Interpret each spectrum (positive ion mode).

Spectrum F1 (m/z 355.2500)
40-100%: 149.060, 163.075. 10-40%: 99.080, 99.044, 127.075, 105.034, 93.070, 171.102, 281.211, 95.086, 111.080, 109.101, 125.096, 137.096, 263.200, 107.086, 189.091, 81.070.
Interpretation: Best ion formula, uncertain: C20H35O5+. This scan alone may not settle the call. Estimated probability 0.73. tR 210 s.
Fragment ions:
81.070 = C6H9+
93.070 = C7H9+
95.086 = C7H11+
99.044 = C5H7O2+
99.080 = C6H11O+
105.034 = C7H5O+
107.086 = C8H11+
109.101 = C8H13+
111.080 = C7H11O+
125.096 = C8H13O+
127.075 = C7H11O2+
137.096 = C9H13O+
149.060 = C9H9O2+
163.075 = C10H11O2+
171.102 = C9H15O3+
189.091 = C12H13O2+
263.200 = C17H27O2+
281.211 = C17H29O3+

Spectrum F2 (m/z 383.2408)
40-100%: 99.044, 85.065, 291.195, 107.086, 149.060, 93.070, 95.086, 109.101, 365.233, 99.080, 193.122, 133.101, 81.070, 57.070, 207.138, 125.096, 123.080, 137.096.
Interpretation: Tentatively the lipid MG 18:4;O2 (C21H34O6, [M+H]+). Estimated probability 0.53. tR 211 s.
Fragment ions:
57.070 = C4H9+
81.070 = C6H9+
85.065 = C5H9O+
93.070 = C7H9+
95.086 = C7H11+
99.044 = C5H7O2+
99.080 = C6H11O+
107.086 = C8H11+
109.101 = C8H13+
123.080 = C8H11O+
125.096 = C8H13O+
133.101 = C10H13+
137.096 = C9H13O+
149.060 = C9H9O2+
193.122 = C12H17O2+
207.138 = C13H19O2+
291.195 = C18H27O3+
365.233 = C21H33O5+

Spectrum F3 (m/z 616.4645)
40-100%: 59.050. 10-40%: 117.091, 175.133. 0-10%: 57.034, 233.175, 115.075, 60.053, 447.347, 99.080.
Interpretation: [M+NH4]+ of C30H62O11, probably PPG (10), CC(O)COC(C)COC(C)COC(C)COC(C)COC(C)COC(C)COC(C)COC(C)COC(C)CO. Estimated probability 0.81. tR 211 s.
Candidates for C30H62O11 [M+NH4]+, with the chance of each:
PPG (10), CC(O)COC(C)COC(C)COC(C)COC(C)COC(C)COC(C)COC(C)COC(C)COC(C)CO, p=0.81
CC(O)COC(C)COC(C)COC(C)COC(C)COCC(C)OCC(C)OCC(C)OCC(C)OCC(C)O, p=0.06
other, p=0.13
Fragment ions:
57.034 = C3H5O+
59.050 = C3H7O+
115.075 = C6H11O2+
117.091 = C6H13O2+
175.133 = C9H19O3+
233.175 = C12H25O4+

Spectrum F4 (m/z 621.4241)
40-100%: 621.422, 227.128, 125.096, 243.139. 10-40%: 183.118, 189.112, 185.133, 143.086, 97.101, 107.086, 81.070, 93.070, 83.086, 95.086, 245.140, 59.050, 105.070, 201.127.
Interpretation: Low-mass fragments fit 143.086 C11H11+, 125.096 C8H13O+, 107.086 C8H11+, 105.070 C8H9+, 97.101 C7H13+, 95.086 C7H11+, 93.070 C7H9+, 83.086 C6H11+, 81.070 C6H9+, 59.050 C3H7O+. Formula candidates: C32H61O11+ (100% of fragment height). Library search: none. tR 211 s.

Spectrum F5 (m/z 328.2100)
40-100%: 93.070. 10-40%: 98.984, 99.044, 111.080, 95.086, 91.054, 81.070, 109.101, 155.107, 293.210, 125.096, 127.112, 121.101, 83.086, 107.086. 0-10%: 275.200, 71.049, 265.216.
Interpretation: C17H30NO5+; most likely C17H26O5 as [M+NH4]+. No structure assigned. Estimated probability 0.87. tR 212 s.
Fragment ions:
71.049 = C4H7O+
81.070 = C6H9+
83.086 = C6H11+
91.054 = C7H7+
93.070 = C7H9+
95.086 = C7H11+
99.044 = C5H7O2+
107.086 = C8H11+
109.101 = C8H13+
111.080 = C7H11O+
121.101 = C9H13+
125.096 = C8H13O+
127.112 = C8H15O+
155.107 = C9H15O2+

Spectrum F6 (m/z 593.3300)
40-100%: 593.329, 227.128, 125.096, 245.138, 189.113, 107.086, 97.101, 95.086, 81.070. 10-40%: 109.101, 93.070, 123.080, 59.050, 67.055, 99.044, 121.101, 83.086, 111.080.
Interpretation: Low-mass fragments fit 121.101 C9H13+, 109.101 C8H13+, 107.086 C8H11+, 99.044 C5H7O2+, 97.101 C7H13+, 95.086 C7H11+, 93.070 C7H9+, 83.086 C6H11+, 81.070 C6H9+, 67.055 C5H7+, 59.050 C3H7O+. Formula candidates: C30H50NaO10+ (96% of fragment height). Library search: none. tR 213 s.

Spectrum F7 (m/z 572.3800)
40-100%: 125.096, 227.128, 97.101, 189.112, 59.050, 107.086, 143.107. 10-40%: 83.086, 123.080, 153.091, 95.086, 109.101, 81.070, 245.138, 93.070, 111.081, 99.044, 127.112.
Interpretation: C30H54NO9+; most likely C30H50O9 as [M+NH4]+. No structure assigned. This scan alone may not settle the call. Estimated probability 0.76. tR 213 s.
Fragment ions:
59.050 = C3H7O+
81.070 = C6H9+
83.086 = C6H11+
93.070 = C7H9+
95.086 = C7H11+
97.101 = C7H13+
99.044 = C5H7O2+
107.086 = C8H11+
109.101 = C8H13+
111.081 = C7H11O+
123.080 = C8H11O+
125.096 = C8H13O+
127.112 = C8H15O+
143.107 = C8H15O2+
153.091 = C9H13O2+
189.112 = C9H17O4+
227.128 = C12H19O4+
245.138 = C12H21O5+

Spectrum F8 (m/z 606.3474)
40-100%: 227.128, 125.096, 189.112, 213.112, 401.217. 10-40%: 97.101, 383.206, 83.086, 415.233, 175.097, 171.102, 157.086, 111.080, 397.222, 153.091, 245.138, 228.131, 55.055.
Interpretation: Best ion formula, uncertain: C29H52NO12+. tR 213 s.
Fragment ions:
55.055 = C4H7+
83.086 = C6H11+
97.101 = C7H13+
111.080 = C7H11O+
125.096 = C8H13O+
153.091 = C9H13O2+
157.086 = C8H13O3+
171.102 = C9H15O3+
175.097 = C8H15O4+
189.112 = C9H17O4+
213.112 = C11H17O4+
227.128 = C12H19O4+
245.138 = C12H21O5+
383.206 = C20H31O7+
397.222 = C21H33O7+
401.217 = C20H33O8+
415.233 = C21H35O8+

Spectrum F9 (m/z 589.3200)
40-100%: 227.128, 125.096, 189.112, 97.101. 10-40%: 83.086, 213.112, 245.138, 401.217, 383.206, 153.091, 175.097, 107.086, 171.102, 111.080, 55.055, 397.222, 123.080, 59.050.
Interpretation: Best ion formula, uncertain: C29H49O12+. tR 213 s.
Fragment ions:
55.055 = C4H7+
59.050 = C3H7O+
83.086 = C6H11+
97.101 = C7H13+
107.086 = C8H11+
111.080 = C7H11O+
123.080 = C8H11O+
125.096 = C8H13O+
153.091 = C9H13O2+
171.102 = C9H15O3+
175.097 = C8H15O4+
189.112 = C9H17O4+
213.112 = C11H17O4+
227.128 = C12H19O4+
245.138 = C12H21O5+
383.206 = C20H31O7+
397.222 = C21H33O7+
401.217 = C20H33O8+

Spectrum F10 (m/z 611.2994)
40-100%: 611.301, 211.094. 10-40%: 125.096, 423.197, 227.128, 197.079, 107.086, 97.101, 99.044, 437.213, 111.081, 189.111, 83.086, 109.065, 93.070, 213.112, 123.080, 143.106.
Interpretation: Best ion formula, uncertain: C38H43O7+. This scan alone may not settle the call. Estimated probability 0.69. tR 213 s.
Candidates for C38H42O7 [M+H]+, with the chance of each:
Blepharocalyxin C, Oc1ccc(C=CC(CC(O)CCc2ccc(O)cc2)C2C(O)CC(CCc3ccc(O)cc3)OC2c2ccc(O)cc2)cc1, p=0.08
Oc1ccc(C=CC(C(O)CCCc2ccc(O)cc2)C2C(O)CC(CCc3ccc(O)cc3)OC2c2ccc(O)cc2)cc1, p=0.03
other, p=0.89
Fragment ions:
83.086 = C6H11+
93.070 = C7H9+
97.101 = C7H13+
99.044 = C5H7O2+
107.086 = C8H11+
109.065 = C7H9O+
111.081 = C7H11O+
123.080 = C8H11O+
125.096 = C8H13O+
143.106 = C8H15O2+
213.112 = C11H17O4+
227.128 = C12H19O4+
423.197 = C29H27O3+
437.213 = C30H29O3+
611.301 = C38H43O7+ (precursor)

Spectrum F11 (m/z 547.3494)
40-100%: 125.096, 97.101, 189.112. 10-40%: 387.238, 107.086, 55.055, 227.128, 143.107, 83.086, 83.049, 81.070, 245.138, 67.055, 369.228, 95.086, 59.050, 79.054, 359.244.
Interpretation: Best ion formula, uncertain: C28H51O10+. Another ion of the same compound would help confirm this. Estimated probability 0.66. tR 213 s.
Fragment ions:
55.055 = C4H7+
59.050 = C3H7O+
67.055 = C5H7+
79.054 = C6H7+
81.070 = C6H9+
83.049 = C5H7O+
83.086 = C6H11+
95.086 = C7H11+
97.101 = C7H13+
107.086 = C8H11+
125.096 = C8H13O+
143.107 = C8H15O2+
189.112 = C9H17O4+
227.128 = C12H19O4+
245.138 = C12H21O5+
359.244 = C19H35O6+
369.228 = C20H33O6+
387.238 = C20H35O7+

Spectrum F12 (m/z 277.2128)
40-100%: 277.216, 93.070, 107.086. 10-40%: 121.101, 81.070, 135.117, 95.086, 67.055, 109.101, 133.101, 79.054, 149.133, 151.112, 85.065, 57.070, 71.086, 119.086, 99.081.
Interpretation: Low-mass fragments fit 109.101 C8H13+, 95.086 C7H11+, 85.065 C5H9O+, 81.070 C6H9+, 71.086 C5H11+, 67.055 C5H7+, 57.070 C4H9+. Formula candidates: C13H29N2O4+ (91% of fragment height). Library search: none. tR 214 s.

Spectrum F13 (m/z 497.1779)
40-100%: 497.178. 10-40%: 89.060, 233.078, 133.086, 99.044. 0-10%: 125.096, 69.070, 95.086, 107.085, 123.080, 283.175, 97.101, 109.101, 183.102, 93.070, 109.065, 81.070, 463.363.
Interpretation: C25H30NaO9+; most likely C25H30O9 as [M+Na]+. No structure assigned. This scan alone may not settle the call. Estimated probability 0.83. tR 214 s.
Fragment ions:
69.070 = C5H9+
81.070 = C6H9+
89.060 = C4H9O2+
93.070 = C7H9+
95.086 = C7H11+
97.101 = C7H13+
99.044 = C5H7O2+
107.085 = C8H11+
109.065 = C7H9O+
109.101 = C8H13+
123.080 = C8H11O+
125.096 = C8H13O+
133.086 = C6H13O3+
183.102 = C10H15O3+
233.078 = C11H14NaO4+
497.178 = C25H30NaO9+ (precursor)

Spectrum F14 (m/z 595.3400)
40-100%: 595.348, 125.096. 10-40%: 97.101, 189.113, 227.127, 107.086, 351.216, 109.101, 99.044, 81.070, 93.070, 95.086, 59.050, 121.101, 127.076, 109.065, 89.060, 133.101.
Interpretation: Low-mass fragments fit 133.101 C10H13+, 127.076 C7H11O2+, 121.101 C9H13+, 109.101 C8H13+, 109.065 C7H9O+, 107.086 C8H11+, 99.044 C5H7O2+, 97.101 C7H13+, 95.086 C7H11+, 93.070 C7H9+, 89.060 C4H9O2+, 81.070 C6H9+, 59.050 C3H7O+. Often a marker: 89.060 (polyethylene glycol unit); isomers are possible. Formula candidates: C32H52O8P+ (100% of fragment height). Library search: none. tR 214 s.

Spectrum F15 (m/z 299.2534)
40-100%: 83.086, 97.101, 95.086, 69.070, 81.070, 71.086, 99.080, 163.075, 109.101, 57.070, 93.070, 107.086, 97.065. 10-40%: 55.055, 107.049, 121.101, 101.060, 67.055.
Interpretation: Low-mass fragments fit 109.101 C8H13+, 97.101 C7H13+, 97.065 C6H9O+, 95.086 C7H11+, 93.070 C7H9+, 83.086 C6H11+, 81.070 C6H9+, 71.086 C5H11+, 69.070 C5H9+, 67.055 C5H7+, 57.070 C4H9+, 55.055 C4H7+. No formula scored well. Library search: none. tR 214 s.

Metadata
Source: Homo sapiens
Mass spectrometer: Q Exactive
Study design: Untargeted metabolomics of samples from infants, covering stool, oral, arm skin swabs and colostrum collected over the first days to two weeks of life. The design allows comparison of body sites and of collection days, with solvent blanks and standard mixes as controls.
Extract: ethanol-water (9:1)
Material: oral cavity swab
Method: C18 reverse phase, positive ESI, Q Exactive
Time: day 0
Accession: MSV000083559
